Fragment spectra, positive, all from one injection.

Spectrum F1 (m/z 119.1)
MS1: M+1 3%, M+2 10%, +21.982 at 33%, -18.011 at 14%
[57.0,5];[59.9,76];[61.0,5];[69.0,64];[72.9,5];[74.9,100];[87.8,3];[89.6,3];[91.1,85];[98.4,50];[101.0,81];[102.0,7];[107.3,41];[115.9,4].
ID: Ion formula probably C6H15O2+. This spectrum alone may not be enough to confirm it. RT = 562 s Collision energy 35.

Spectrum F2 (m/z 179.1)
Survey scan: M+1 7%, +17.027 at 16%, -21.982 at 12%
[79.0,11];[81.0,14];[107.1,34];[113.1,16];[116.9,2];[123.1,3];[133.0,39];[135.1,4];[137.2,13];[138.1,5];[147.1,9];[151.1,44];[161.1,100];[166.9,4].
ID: Ion formula probably C10H11O3+. This spectrum alone may not be enough to confirm it. RT = 571 s Collision energy 35.

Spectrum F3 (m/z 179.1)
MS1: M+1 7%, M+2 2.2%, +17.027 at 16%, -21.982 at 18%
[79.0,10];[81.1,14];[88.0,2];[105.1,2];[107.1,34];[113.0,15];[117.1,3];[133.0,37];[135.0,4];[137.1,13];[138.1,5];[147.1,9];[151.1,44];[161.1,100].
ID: Ion formula probably C10H11O3+. This spectrum alone may not be enough to confirm it. RT = 591 s Collision energy 35.

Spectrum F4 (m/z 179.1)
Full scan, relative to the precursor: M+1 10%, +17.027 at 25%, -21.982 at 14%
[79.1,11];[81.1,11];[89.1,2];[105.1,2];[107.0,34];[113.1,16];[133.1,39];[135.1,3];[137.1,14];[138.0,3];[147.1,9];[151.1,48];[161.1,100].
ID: Ion formula probably C10H11O3+. This spectrum alone may not be enough to confirm it. RT = 595 s Collision energy 35.

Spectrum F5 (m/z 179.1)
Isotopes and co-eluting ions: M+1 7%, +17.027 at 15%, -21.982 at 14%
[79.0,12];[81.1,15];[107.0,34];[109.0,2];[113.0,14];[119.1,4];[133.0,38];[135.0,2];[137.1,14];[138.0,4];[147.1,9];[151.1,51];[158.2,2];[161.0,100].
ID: Ion formula probably C10H11O3+. This spectrum alone may not be enough to confirm it. RT = 601 s Collision energy 35.

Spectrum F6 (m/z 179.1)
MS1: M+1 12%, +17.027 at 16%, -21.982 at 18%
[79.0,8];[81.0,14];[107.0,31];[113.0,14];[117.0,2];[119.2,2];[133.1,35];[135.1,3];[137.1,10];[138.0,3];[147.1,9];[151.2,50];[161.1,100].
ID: Ion formula probably C10H11O3+. This spectrum alone may not be enough to confirm it. RT = 603 s Collision energy 35.

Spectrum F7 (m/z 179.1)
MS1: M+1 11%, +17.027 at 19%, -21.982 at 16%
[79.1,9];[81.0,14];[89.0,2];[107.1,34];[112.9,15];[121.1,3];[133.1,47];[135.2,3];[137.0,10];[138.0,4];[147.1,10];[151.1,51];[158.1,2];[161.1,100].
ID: Ion formula probably C10H11O3+. This spectrum alone may not be enough to confirm it. RT = 605 s Collision energy 35.

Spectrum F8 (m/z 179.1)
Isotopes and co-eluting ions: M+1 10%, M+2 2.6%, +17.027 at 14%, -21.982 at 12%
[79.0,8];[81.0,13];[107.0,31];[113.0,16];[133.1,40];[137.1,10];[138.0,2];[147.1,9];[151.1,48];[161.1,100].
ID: Ion formula probably C10H11O3+. This spectrum alone may not be enough to confirm it. RT = 608 s Collision energy 35.

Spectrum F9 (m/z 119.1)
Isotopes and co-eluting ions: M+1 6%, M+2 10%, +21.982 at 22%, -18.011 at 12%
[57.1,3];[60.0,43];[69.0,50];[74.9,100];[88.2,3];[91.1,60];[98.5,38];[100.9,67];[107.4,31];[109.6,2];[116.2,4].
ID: Ion formula probably C6H15O2+. This spectrum alone may not be enough to confirm it. RT = 627 s Collision energy 35.

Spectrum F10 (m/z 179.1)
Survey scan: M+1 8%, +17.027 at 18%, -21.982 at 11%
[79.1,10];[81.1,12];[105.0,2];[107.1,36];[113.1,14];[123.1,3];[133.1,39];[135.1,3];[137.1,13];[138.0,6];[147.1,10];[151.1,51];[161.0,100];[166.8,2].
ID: Ion formula probably C10H11O3+. This spectrum alone may not be enough to confirm it. RT = 632 s Collision energy 35.

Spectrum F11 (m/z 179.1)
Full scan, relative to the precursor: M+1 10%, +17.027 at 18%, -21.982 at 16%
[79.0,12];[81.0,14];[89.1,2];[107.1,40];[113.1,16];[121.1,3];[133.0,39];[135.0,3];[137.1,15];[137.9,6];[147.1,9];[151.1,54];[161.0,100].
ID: Ion formula probably C10H11O3+. This spectrum alone may not be enough to confirm it. RT = 637 s Collision energy 35.

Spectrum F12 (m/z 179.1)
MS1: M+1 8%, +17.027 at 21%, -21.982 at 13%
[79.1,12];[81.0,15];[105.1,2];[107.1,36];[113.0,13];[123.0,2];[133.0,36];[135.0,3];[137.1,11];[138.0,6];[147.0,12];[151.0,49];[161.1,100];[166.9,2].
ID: Ion formula probably C10H11O3+. This spectrum alone may not be enough to confirm it. RT = 647 s Collision energy 35.

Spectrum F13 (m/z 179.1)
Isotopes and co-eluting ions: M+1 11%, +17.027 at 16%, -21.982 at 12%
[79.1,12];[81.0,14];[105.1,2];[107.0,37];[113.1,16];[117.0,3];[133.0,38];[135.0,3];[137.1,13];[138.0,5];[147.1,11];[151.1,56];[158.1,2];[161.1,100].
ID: Ion formula probably C10H11O3+. This spectrum alone may not be enough to confirm it. RT = 659 s Collision energy 35.

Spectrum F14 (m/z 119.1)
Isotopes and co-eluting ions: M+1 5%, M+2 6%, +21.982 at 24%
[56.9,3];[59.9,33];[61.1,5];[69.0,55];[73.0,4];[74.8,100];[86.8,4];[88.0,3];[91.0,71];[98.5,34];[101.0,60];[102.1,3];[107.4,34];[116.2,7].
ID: Ion formula probably C6H15O2+. This spectrum alone may not be enough to confirm it. RT = 668 s Collision energy 35.

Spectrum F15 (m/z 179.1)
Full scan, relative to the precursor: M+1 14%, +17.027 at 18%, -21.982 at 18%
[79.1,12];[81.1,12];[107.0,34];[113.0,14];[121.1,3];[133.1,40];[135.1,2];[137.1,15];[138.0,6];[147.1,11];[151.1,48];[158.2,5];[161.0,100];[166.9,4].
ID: Ion formula probably C10H11O3+. This spectrum alone may not be enough to confirm it. RT = 669 s Collision energy 35.

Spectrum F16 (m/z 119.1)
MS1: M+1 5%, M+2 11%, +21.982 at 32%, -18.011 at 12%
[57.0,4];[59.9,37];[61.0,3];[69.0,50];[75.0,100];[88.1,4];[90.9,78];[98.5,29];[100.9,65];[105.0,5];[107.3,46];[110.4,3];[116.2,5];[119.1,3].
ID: Ion formula probably C6H15O2+. This spectrum alone may not be enough to confirm it. RT = 676 s Collision energy 35.

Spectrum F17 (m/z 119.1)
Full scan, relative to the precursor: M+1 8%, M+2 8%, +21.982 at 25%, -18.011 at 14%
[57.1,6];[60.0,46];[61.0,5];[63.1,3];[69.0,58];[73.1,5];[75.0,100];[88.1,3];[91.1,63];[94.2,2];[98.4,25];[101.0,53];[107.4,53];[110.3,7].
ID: Ion formula probably C6H15O2+. This spectrum alone may not be enough to confirm it. RT = 683 s Collision energy 35.

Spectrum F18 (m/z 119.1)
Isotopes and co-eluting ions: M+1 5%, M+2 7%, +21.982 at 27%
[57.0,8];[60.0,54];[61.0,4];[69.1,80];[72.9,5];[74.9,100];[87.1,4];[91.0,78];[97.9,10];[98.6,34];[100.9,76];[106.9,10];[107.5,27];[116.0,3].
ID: Ion formula probably C6H15O2+. This spectrum alone may not be enough to confirm it. RT = 686 s Collision energy 35.

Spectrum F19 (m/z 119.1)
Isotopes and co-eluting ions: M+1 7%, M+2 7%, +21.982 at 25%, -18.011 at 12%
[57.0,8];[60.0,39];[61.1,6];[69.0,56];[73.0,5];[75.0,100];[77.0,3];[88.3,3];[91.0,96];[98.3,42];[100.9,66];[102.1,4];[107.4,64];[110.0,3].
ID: Ion formula probably C6H15O2+. This spectrum alone may not be enough to confirm it. RT = 688 s Collision energy 35.

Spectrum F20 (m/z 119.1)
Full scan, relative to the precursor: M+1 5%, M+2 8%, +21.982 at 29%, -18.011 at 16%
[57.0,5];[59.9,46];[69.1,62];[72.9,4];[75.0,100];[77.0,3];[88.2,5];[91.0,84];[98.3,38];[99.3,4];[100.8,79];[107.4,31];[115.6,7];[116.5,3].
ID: Ion formula probably C6H15O2+. This spectrum alone may not be enough to confirm it. RT = 693 s Collision energy 35.

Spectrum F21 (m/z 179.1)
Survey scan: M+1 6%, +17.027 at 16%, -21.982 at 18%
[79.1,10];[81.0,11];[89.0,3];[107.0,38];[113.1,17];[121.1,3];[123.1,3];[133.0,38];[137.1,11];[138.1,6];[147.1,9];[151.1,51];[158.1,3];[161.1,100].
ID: Ion formula probably C10H11O3+. This spectrum alone may not be enough to confirm it. RT = 698 s Collision energy 35.

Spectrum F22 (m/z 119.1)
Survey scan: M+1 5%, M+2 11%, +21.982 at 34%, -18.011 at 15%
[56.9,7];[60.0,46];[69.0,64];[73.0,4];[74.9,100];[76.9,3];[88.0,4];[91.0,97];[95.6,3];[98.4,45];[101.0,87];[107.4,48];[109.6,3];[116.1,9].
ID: Ion formula probably C6H15O2+. This spectrum alone may not be enough to confirm it. RT = 703 s Collision energy 35.

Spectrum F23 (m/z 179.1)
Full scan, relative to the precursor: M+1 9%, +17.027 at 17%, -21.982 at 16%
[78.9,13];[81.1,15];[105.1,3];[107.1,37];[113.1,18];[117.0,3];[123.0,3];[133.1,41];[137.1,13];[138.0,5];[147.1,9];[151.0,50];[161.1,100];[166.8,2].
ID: Ion formula probably C10H11O3+. This spectrum alone may not be enough to confirm it. RT = 710 s Collision energy 35.

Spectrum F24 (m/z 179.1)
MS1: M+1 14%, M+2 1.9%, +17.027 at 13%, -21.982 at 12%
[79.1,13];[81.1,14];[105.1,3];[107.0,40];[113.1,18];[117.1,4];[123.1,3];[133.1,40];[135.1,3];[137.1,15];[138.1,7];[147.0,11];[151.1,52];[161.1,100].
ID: Ion formula probably C10H11O3+. This spectrum alone may not be enough to confirm it. RT = 720 s Collision energy 35.

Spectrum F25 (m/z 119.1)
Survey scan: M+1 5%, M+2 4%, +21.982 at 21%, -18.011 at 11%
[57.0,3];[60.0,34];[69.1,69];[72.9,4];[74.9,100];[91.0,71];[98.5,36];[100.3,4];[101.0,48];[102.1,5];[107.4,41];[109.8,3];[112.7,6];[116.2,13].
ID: Ion formula probably C6H15O2+. This spectrum alone may not be enough to confirm it. RT = 725 s Collision energy 35.

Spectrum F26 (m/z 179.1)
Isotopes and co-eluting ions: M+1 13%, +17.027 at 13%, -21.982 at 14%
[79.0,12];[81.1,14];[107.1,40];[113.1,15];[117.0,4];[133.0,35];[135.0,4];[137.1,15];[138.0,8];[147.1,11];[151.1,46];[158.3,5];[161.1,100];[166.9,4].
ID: Ion formula probably C10H11O3+. This spectrum alone may not be enough to confirm it. RT = 728 s Collision energy 35.

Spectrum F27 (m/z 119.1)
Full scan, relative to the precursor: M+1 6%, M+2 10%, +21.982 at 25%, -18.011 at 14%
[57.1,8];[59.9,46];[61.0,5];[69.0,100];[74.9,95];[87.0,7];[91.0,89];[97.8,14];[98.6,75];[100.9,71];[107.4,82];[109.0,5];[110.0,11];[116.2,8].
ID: Ion formula probably C6H15O2+. This spectrum alone may not be enough to confirm it. RT = 732 s Collision energy 35.

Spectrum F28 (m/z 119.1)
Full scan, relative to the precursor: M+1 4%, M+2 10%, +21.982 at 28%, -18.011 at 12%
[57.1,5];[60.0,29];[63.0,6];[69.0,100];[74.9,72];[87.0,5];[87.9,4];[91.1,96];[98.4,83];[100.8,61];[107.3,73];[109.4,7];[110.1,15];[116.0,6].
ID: Ion formula probably C6H15O2+. This spectrum alone may not be enough to confirm it. RT = 734 s Collision energy 35.

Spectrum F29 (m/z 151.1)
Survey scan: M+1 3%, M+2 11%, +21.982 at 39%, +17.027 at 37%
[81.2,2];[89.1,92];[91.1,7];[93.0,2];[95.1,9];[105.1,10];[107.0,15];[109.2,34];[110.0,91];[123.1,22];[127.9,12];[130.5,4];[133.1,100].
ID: Ion formula probably C6H15O4+. This spectrum alone may not be enough to confirm it. RT = 735 s Collision energy 35.

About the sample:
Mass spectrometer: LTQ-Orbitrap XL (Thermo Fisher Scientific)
Sample: a blank or control run
Dataset: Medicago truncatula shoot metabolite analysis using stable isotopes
